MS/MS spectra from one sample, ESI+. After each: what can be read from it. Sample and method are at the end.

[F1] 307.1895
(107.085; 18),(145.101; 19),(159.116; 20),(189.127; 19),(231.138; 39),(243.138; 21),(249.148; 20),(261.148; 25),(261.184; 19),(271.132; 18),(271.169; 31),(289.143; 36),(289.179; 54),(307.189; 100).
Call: Small ions: 159.116 C12H15+, 107.085 C8H11+. It comes off at 7.2 min.

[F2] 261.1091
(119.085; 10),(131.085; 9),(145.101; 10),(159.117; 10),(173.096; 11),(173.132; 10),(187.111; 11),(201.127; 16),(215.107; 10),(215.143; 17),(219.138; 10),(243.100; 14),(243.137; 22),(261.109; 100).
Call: Small ions: 159.117 C12H15+, 131.085 C10H11+, 119.085 C9H11+. It comes off at 7.5 min.

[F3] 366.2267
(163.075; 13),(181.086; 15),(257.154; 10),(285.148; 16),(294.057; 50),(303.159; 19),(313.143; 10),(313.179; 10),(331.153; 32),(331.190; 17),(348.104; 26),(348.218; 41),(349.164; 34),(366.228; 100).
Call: Unknown. It comes off at 6.9 min.

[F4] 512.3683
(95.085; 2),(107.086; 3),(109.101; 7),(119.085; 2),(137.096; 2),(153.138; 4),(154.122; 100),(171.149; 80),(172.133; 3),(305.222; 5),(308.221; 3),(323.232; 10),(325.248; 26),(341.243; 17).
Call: Small ions: 171.149 C9H19N2O+, 154.122 C9H16NO+, 109.101 C8H13+. It comes off at 7.0 min.

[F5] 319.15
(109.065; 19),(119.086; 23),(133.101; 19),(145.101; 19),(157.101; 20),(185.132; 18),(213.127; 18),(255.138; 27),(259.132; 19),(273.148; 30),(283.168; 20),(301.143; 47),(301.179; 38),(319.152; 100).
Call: Small ions: 157.101 C12H13+, 133.101 C10H13+, 119.086 C9H11+, 109.065 C7H9O+. It comes off at 7.0 min.

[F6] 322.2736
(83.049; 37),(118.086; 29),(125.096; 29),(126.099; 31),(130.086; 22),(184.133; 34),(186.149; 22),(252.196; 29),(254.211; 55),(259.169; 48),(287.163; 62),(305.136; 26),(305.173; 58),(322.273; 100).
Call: Small ions: 130.086 C6H12NO2+, 125.096 C8H13O+, 118.086 C5H12NO2+, 83.049 C5H7O+. It comes off at 7.3 min.

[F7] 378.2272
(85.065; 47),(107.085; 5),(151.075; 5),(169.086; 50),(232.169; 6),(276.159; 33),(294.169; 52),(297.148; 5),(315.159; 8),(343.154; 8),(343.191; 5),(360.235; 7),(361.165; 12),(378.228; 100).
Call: Small ions: 107.085 C8H11+, 85.065 C5H9O+. It comes off at 7.3 min.

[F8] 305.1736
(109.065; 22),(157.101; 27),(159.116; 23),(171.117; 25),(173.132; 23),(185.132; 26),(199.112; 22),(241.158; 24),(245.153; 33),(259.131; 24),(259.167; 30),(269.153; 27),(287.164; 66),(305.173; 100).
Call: Small ions: 173.132 C13H17+, 171.117 C13H15+, 159.116 C12H15+, 157.101 C12H13+, 109.065 C7H9O+. It comes off at 6.9 min.

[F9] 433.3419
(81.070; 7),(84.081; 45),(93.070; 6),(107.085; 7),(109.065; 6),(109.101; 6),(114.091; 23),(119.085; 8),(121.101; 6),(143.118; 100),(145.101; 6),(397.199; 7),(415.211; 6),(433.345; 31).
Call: Small ions: 143.118 C7H15N2O+, 121.101 C9H13+, 119.085 C9H11+, 114.091 C6H12NO+, 109.101 C8H13+, 109.065 C7H9O+, 107.085 C8H11+, 93.070 C7H9+, 84.081 C5H10N+, 81.070 C6H9+. It comes off at 7.4 min.

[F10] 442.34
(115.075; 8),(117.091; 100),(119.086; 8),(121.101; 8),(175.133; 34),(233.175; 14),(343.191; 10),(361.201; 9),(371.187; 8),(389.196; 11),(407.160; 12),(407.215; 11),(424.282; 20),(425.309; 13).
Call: Small ions: 121.101 C9H13+, 119.086 C9H11+, 117.091 C6H13O2+, 115.075 C6H11O2+. It comes off at 7.0 min.

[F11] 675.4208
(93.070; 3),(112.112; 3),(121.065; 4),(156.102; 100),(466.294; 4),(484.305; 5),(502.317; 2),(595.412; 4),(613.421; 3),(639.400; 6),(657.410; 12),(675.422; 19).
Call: Small ions: 156.102 C8H14NO2+. It comes off at 7.0 min.

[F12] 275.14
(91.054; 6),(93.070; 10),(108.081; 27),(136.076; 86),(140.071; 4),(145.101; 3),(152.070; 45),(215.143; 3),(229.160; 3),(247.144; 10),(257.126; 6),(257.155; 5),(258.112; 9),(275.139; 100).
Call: Small ions: 152.070 C8H10NO2+, 136.076 C8H10NO+, 108.081 C7H10N+, 93.070 C7H9+, 91.054 C7H7+. It comes off at 7.0 min.

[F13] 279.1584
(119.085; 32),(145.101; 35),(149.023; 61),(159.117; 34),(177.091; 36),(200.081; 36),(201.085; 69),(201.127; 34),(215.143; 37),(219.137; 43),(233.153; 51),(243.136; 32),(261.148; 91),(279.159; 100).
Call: Small ions: 159.117 C12H15+, 119.085 C9H11+. It comes off at 7.3 min.

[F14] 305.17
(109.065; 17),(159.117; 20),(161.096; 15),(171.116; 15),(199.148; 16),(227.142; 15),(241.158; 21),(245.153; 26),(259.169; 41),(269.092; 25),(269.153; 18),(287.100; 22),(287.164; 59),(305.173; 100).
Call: Small ions: 109.065 C7H9O+. It comes off at 7.5 min.

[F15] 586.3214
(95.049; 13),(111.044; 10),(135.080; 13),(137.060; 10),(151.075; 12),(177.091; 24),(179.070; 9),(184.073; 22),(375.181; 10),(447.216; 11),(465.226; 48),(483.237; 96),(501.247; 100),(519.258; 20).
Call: Small ions: 135.080 C9H11O+, 111.044 C6H7O2+, 95.049 C6H7O+. It comes off at 7.1 min.

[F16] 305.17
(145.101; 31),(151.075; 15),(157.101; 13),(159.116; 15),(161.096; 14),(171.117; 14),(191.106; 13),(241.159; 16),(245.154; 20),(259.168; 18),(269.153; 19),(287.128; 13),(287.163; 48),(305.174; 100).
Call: Reads as calcium adduct ion (CaC13H31NO2S+). Estimated probability 0.53. It comes off at 7.1 min.

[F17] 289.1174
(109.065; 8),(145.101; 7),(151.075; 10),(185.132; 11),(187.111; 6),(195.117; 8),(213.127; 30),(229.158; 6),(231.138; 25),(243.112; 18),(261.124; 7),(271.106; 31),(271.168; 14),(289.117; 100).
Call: Small ions: 109.065 C7H9O+. It comes off at 7.6 min.

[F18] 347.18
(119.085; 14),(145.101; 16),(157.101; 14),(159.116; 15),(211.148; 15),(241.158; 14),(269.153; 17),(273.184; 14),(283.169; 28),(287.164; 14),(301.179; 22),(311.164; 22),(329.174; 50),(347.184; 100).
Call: Small ions: 159.116 C12H15+, 157.101 C12H13+, 119.085 C9H11+. It comes off at 7.3 min.

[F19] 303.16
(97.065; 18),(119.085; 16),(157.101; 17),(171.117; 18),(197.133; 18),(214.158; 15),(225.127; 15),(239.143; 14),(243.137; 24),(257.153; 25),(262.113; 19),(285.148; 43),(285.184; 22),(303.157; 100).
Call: Small ions: 171.117 C13H15+, 157.101 C12H13+, 119.085 C9H11+, 97.065 C6H9O+. It comes off at 7.5 min.

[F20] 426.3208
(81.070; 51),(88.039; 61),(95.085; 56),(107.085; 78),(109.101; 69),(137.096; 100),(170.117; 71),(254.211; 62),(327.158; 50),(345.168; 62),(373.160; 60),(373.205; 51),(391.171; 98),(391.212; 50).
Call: Small ions: 170.117 C9H16NO2+, 137.096 C9H13O+, 109.101 C8H13+, 107.085 C8H11+, 95.085 C7H11+, 88.039 C3H6NO2+, 81.070 C6H9+. It comes off at 7.2 min.

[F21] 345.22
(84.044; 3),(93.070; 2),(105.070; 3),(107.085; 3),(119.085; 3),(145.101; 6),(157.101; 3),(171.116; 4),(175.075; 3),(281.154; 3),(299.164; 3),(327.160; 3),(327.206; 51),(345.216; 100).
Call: Small ions: 171.116 C13H15+, 157.101 C12H13+, 119.085 C9H11+, 107.085 C8H11+, 105.070 C8H9+, 84.044 C4H6NO+. It comes off at 7.2 min.

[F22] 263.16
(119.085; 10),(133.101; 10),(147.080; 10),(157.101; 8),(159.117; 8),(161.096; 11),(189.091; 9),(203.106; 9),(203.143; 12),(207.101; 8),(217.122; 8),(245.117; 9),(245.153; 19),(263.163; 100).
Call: Not annotated. It comes off at 7.5 min.

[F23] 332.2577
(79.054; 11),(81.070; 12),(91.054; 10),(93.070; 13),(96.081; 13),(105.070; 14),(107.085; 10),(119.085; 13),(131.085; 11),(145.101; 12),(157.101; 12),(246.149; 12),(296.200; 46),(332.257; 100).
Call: Small ions: 157.101 C12H13+, 131.085 C10H11+, 119.085 C9H11+, 107.085 C8H11+, 105.070 C8H9+, 96.081 C6H10N+, 93.070 C7H9+, 91.054 C7H7+, 81.070 C6H9+, 79.054 C6H7+. It comes off at 7.6 min.

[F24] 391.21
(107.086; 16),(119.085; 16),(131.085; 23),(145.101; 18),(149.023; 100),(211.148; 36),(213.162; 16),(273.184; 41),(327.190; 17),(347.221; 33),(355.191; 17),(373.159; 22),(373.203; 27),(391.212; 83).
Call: Small ions: 131.085 C10H11+, 119.085 C9H11+, 107.086 C8H11+. It comes off at 7.3 min.

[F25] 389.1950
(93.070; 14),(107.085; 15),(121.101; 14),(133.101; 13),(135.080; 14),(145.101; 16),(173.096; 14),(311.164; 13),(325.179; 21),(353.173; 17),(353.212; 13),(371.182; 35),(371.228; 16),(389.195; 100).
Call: Small ions: 135.080 C9H11O+, 133.101 C10H13+, 121.101 C9H13+, 107.085 C8H11+, 93.070 C7H9+. It comes off at 7.5 min.

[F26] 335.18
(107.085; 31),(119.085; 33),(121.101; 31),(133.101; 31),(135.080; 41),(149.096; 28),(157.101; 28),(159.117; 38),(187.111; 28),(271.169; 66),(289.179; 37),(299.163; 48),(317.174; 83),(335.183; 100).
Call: Reads as calcium adduct ion (CaC14H33NO3S+). Estimated probability 0.51. It comes off at 7.5 min.

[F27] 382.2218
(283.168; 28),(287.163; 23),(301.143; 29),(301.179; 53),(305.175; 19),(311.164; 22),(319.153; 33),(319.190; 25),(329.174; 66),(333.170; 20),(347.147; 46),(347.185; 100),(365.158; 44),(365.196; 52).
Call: No annotation. It comes off at 7.2 min.

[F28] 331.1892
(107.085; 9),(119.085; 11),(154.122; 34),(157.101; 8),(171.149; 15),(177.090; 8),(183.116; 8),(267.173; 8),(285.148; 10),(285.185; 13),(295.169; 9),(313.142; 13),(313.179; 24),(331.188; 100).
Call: Small ions: 171.149 C9H19N2O+, 157.101 C12H13+, 154.122 C9H16NO+, 119.085 C9H11+, 107.085 C8H11+. It comes off at 7.4 min.

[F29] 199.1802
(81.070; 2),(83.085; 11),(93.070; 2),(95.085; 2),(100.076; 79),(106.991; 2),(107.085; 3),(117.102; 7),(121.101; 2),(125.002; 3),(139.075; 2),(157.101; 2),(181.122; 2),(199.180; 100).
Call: Small ions: 117.102 C5H13N2O+, 100.076 C5H10NO+, 83.085 C6H11+. It comes off at 7.4 min.
